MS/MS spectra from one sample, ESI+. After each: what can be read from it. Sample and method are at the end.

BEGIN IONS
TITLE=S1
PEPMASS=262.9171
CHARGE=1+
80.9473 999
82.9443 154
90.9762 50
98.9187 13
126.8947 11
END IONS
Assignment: Likely inorganic or metal-containing ion. Estimated probability 0.80. Retention 0.6 min.

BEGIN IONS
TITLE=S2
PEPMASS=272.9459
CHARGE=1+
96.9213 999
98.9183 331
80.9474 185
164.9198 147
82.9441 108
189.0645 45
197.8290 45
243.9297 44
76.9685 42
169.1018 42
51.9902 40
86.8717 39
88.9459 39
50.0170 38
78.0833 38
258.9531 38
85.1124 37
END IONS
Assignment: Likely inorganic or metal-containing ion. Estimated probability 0.80. Retention 0.6 min.

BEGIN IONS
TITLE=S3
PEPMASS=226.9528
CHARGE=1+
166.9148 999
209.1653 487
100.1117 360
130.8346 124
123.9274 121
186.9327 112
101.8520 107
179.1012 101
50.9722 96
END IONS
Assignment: Likely inorganic or metal-containing ion. Estimated probability 0.65. Retention 0.6 min.

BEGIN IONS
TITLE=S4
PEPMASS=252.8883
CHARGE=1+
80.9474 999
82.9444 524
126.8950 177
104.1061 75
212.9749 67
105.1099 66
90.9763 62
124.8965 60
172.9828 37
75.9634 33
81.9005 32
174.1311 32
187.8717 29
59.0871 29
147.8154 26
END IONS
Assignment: Likely inorganic or metal-containing ion. Estimated probability 0.80. Retention 0.6 min.

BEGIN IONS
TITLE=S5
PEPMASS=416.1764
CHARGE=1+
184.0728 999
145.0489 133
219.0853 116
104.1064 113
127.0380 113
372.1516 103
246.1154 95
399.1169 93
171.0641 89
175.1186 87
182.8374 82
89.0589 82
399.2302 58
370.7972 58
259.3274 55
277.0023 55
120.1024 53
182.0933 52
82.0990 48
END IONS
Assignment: By mass alone: 145.0489 C6H9O4+, 127.0380 C6H7O3+, 104.1064 C5H14NO+, 89.0589 C4H9O2+. Formula: undetermined. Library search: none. Retention 0.8 min.

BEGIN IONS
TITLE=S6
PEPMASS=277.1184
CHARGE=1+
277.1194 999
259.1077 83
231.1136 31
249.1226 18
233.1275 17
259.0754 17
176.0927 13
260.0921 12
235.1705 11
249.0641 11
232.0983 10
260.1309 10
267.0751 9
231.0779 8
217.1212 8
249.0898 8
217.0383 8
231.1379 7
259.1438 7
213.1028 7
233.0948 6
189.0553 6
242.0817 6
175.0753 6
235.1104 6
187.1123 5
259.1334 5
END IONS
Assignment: Losses from the precursor: NH3 to 260.0921, H2O to 259.1077, CO to 249.1226, CO2 to 233.1275. Formula: undetermined. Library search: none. Retention 1.5 min.

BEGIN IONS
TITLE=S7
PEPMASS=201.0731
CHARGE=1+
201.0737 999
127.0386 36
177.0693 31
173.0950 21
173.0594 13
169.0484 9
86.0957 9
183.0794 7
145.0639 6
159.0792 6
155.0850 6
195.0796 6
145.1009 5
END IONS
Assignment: By mass alone: 155.0850 C12H11+, 127.0386 C6H7O3+. Formula: undetermined. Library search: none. Retention 2.0 min.

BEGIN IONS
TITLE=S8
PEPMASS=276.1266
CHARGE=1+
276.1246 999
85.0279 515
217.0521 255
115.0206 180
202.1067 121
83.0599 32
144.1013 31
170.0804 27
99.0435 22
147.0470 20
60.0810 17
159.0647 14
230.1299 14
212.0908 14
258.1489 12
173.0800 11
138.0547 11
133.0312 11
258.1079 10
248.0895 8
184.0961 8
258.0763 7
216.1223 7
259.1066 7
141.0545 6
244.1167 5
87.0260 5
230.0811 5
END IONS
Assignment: Tentative composition C12H22NO4S+. A better scan would help confirm this. Estimated probability 0.86. Retention 2.0 min.
Peak assignments: 85.0279 C4H5O2+ (C8H17NO2S lost) | 99.0435 C5H7O2+ (C7H15NO2S lost) | 115.0206 C5H7OS+ (C7H15NO3 lost) | 144.1013 C7H14NO2+ (C5H8O2S lost) | 170.0804 C8H12NO3+ (C4H10OS lost) | 202.1067 C9H16NO4+ (C3H6S lost) | 217.0521 C9H13O4S+ (C3H9N lost) | 276.1246 precursor

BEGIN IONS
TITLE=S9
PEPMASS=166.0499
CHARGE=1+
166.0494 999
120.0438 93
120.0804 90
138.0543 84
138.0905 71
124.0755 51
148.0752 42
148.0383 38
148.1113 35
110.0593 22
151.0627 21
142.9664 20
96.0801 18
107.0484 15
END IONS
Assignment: Tentative composition C8H8NO3+. Retention 2.0 min.

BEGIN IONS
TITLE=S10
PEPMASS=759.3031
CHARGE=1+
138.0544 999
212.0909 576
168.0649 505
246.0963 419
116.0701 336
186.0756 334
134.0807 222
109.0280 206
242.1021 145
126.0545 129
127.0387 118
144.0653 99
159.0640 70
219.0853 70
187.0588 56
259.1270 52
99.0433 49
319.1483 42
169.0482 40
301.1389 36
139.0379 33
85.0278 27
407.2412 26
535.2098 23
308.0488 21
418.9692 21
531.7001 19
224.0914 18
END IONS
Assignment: Tentative composition C30H51N2O20+. Estimated probability 0.84. Retention 2.1 min.
Peak assignments: 99.0433 C5H7O2+ | 109.0280 C6H5O2+ | 116.0701 C5H10NO2+ | 126.0545 C6H8NO2+ | 127.0387 C6H7O3+ | 134.0807 C5H12NO3+ | 138.0544 C7H8NO2+ | 144.0653 C6H10NO3+ | 159.0640 C7H11O4+ | 168.0649 C8H10NO3+ | 186.0756 C8H12NO4+ | 187.0588 C8H11O5+ | 212.0909 C10H14NO4+ | 219.0853 C9H15O6+ | 242.1021 C11H16NO5+ | 246.0963 C10H16NO6+ | 259.1270 C11H19N2O5+ | 319.1483 C13H23N2O7+

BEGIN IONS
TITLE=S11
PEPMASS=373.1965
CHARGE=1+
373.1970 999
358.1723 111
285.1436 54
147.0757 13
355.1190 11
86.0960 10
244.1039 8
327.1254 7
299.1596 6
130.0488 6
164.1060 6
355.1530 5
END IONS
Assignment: Candidate ion formulas, none certain: C17H29N2O7+ (score 0.68, explains 75%). Under C17H29N2O7+: peaks explained: 299.1596 C14H23N2O5+, 285.1436 C13H21N2O5+, 164.1060 C10H14NO+, 147.0757 C5H11N2O3+, 130.0488 C5H8NO3+, 86.0960 C5H12N+. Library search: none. Retention 2.4 min.

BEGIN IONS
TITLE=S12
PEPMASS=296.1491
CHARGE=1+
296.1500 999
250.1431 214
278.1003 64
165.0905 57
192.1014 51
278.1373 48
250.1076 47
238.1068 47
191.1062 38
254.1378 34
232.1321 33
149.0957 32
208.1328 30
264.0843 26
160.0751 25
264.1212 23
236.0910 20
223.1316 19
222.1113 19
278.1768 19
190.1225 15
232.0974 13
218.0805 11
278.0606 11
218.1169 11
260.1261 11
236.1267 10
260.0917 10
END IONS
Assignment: Losses from the precursor: H2O to 278.1373, C2H2O to 254.1378, CH2O2 to 250.1431, C2H6O to 250.1076. By mass alone: 165.0905 C10H13O2+, 149.0957 C10H13O+. Formula: undetermined. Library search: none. Retention 2.9 min.

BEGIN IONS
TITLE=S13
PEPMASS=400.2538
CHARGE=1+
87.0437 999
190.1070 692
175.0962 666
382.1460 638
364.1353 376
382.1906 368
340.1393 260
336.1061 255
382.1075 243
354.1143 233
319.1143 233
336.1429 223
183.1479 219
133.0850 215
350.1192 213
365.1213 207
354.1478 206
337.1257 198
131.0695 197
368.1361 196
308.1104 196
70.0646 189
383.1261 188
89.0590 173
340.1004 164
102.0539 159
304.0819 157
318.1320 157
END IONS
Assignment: Tentative composition C17H38NO9+. A better scan would help confirm this. Retention 2.9 min.

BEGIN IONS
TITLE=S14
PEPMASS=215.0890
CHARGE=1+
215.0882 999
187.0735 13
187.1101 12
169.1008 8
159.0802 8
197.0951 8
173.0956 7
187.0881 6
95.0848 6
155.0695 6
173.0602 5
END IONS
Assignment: Likely calcium adduct ion: CaC8H19N2S+. Estimated probability 0.52. Retention 3.1 min.

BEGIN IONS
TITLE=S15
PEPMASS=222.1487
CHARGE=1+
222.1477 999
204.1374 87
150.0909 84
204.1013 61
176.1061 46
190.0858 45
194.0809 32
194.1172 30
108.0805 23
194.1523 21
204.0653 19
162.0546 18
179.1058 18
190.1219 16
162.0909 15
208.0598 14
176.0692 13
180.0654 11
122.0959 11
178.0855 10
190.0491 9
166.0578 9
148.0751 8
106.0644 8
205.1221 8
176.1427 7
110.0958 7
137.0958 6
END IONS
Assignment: Ion formula C13H20NO2+; adduct and structure open. A better scan would help confirm this. Estimated probability 0.97. Retention 3.1 min.
Peak assignments: 106.0644 C7H8N+ (C6H12O2 lost) | 108.0805 C7H10N+ (C6H10O2 lost) | 110.0958 C7H12N+ (C6H8O2 lost) | 122.0959 C8H12N+ (C5H8O2 lost) | 137.0958 C9H13O+ (C4H7NO lost) | 148.0751 C9H10NO+ (C4H10O lost) | 150.0909 C9H12NO+ (C4H8O lost) | 162.0909 C10H12NO+ (C3H8O lost) | 176.1061 C11H14NO+ (C2H6O lost) | 176.1427 C12H18N+ (CH2O2 lost) | 178.0855 C10H12NO2+ (C3H8 lost) | 179.1058 C11H15O2+ (C2H5N lost) | 190.1219 C12H16NO+ (CH4O lost) | 194.1172 C11H16NO2+ (C2H4 lost) | 194.1523 C12H20NO+ (CO lost) | 204.1374 C13H18NO+ (H2O lost) | 205.1221 C13H17O2+ (NH3 lost) | 222.1477 precursor

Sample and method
Source given for the study: environmental samples
MS platform: LTQ Orbitrap Elite
This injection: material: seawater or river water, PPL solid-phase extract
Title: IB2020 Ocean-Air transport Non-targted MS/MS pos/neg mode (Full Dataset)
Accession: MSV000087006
